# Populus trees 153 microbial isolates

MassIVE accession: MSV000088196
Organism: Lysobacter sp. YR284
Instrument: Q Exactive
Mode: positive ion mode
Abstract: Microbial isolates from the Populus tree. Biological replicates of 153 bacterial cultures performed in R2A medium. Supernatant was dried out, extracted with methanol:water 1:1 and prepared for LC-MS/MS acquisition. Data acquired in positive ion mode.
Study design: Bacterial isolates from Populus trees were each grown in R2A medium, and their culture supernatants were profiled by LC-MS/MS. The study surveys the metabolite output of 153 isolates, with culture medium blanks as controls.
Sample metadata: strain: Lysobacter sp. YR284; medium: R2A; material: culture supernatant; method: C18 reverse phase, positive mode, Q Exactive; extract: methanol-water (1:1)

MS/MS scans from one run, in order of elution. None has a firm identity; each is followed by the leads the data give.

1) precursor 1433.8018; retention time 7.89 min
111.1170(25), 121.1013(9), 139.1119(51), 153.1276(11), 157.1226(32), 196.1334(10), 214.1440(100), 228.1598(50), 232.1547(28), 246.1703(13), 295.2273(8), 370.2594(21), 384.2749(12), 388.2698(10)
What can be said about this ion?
Low-mass fragments fit 157.1226 C9H17O2+, 153.1276 C10H17O+, 139.1119 C9H15O+, 121.1013 C9H13+, 111.1170 C8H15+. No confident formula. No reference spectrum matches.

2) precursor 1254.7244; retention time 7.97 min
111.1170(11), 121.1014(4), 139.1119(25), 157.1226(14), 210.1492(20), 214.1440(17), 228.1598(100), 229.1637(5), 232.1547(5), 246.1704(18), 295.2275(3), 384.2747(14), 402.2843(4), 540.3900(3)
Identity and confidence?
Low-mass fragments fit 157.1226 C9H17O2+, 139.1119 C9H15O+, 111.1170 C8H15+. No confident formula. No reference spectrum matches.

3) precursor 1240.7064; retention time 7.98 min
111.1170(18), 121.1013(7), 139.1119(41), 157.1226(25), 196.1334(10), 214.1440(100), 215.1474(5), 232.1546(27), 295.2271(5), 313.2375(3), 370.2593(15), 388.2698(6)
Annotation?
Low-mass fragments fit 157.1226 C9H17O2+, 139.1119 C9H15O+, 121.1013 C9H13+, 111.1170 C8H15+. No confident formula. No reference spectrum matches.

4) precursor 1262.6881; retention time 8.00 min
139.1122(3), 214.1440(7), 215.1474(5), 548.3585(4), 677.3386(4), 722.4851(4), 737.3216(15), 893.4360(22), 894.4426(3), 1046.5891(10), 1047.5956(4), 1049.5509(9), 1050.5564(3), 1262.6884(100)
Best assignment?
Low-mass fragments fit 139.1122 C9H15O+. No confident formula. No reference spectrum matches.

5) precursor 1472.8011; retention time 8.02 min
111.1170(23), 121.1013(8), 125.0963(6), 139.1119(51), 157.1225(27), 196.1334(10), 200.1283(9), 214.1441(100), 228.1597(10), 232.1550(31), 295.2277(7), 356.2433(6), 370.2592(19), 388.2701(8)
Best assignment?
Low-mass fragments fit 157.1225 C9H17O2+, 139.1119 C9H15O+, 125.0963 C8H13O+, 121.1013 C9H13+, 111.1170 C8H15+. No confident formula. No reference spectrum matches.

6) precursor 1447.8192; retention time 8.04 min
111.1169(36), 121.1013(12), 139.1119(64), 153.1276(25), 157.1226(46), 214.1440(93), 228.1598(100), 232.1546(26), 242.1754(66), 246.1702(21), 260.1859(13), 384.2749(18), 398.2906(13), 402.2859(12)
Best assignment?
Low-mass fragments fit 157.1226 C9H17O2+, 153.1276 C10H17O+, 139.1119 C9H15O+, 121.1013 C9H13+, 111.1169 C8H15+. No confident formula. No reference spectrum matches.

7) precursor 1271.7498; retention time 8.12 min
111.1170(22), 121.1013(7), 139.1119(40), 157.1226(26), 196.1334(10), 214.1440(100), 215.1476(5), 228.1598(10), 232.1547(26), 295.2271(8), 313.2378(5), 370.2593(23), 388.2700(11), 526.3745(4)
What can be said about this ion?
Low-mass fragments fit 157.1226 C9H17O2+, 139.1119 C9H15O+, 121.1013 C9H13+, 111.1170 C8H15+. No confident formula. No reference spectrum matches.

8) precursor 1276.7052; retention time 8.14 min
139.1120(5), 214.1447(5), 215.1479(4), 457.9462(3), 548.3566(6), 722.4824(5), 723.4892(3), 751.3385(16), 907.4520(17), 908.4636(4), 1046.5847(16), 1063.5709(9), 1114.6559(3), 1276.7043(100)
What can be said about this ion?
Mass differences fit C6H10O5 to 1114.6559. Low-mass fragments fit 139.1120 C9H15O+. No confident formula. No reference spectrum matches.

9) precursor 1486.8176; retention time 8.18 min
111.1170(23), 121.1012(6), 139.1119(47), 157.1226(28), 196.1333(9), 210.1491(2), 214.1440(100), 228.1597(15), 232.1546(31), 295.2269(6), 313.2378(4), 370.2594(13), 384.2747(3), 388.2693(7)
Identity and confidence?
Low-mass fragments fit 157.1226 C9H17O2+, 139.1119 C9H15O+, 121.1012 C9H13+, 111.1170 C8H15+. No confident formula. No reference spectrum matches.

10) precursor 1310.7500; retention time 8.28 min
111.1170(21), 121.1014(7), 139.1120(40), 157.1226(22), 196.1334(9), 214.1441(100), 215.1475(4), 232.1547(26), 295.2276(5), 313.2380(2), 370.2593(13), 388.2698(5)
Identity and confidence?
Low-mass fragments fit 157.1226 C9H17O2+, 139.1120 C9H15O+, 121.1014 C9H13+, 111.1170 C8H15+. No confident formula. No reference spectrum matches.

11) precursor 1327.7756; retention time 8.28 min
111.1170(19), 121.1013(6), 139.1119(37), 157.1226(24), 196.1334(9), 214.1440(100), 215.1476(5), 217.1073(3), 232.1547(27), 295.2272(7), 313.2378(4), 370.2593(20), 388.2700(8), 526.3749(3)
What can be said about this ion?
Low-mass fragments fit 157.1226 C9H17O2+, 139.1119 C9H15O+, 121.1013 C9H13+, 111.1170 C8H15+. No confident formula. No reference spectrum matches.

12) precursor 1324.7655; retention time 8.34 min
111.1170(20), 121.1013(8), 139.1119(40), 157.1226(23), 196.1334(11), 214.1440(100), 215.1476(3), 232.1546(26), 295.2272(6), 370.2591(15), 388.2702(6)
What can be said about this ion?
Low-mass fragments fit 157.1226 C9H17O2+, 139.1119 C9H15O+, 121.1013 C9H13+, 111.1170 C8H15+. No confident formula. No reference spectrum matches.

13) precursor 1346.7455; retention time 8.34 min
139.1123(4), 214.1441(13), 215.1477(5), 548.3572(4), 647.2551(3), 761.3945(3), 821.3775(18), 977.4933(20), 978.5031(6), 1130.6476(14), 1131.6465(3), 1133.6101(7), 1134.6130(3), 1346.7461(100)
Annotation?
Low-mass fragments fit 139.1123 C9H15O+. No confident formula. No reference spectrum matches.

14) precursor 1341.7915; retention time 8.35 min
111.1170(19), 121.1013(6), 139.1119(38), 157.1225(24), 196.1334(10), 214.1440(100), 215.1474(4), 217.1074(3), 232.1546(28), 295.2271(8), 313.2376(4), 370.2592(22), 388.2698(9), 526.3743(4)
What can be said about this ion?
Low-mass fragments fit 157.1225 C9H17O2+, 139.1119 C9H15O+, 121.1013 C9H13+, 111.1170 C8H15+. No confident formula. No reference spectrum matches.

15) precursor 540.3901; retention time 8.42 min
111.1169(40) [C8H15+], 121.1013(13) [C9H13+], 133.0861(6), 139.1119(22) [C9H15O+], 168.1385(5) [C10H18NO+], 210.1490(54) [C12H20NO2+], 211.1528(3), 228.1597(100) [C12H22NO3+], 229.1633(8), 246.1703(14) [C12H24NO4+]
Identity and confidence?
Tentative composition C30H54NO7+.

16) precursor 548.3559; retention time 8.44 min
109.1011(1), 115.0754(1), 123.0805(2) [C8H11O+], 236.1260(11) [C11H19NNaO3+], 237.1295(1), 335.2197(14) [C18H32NaO4+], 336.2231(1), 392.2411(31) [C20H35NNaO5+], 393.2444(5), 410.2524(1), 548.3562(100) [C29H51NNaO7+ (precursor)]
What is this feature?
Likely formula C29H51NO7 ([M+Na]+, ion C29H51NNaO7+).

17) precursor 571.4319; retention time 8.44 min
109.1013(6) [C8H13+], 111.1170(59) [C8H15+], 121.1013(22) [C9H13+], 123.0417(5), 123.0808(7) [C8H11O+], 123.1168(5) [C9H15+], 133.0862(13), 139.1119(53) [C9H15O+], 196.1334(22) [C11H18NO2+], 214.1440(100) [C11H20NO3+], 215.1470(8), 232.1544(15) [C11H22NO4+], 295.2261(4) [C18H31O3+], 414.2228(8)
What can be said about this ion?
Tentative composition C31H59N2O7+.

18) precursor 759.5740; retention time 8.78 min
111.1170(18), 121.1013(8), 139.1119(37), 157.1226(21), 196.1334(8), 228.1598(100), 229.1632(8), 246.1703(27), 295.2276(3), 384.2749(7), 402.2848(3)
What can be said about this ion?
Low-mass fragments fit 157.1226 C9H17O2+, 139.1119 C9H15O+, 121.1013 C9H13+, 111.1170 C8H15+. Tentative formulas, best first: C41H79N2O10+ (score 0.43, explains 89%). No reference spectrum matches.
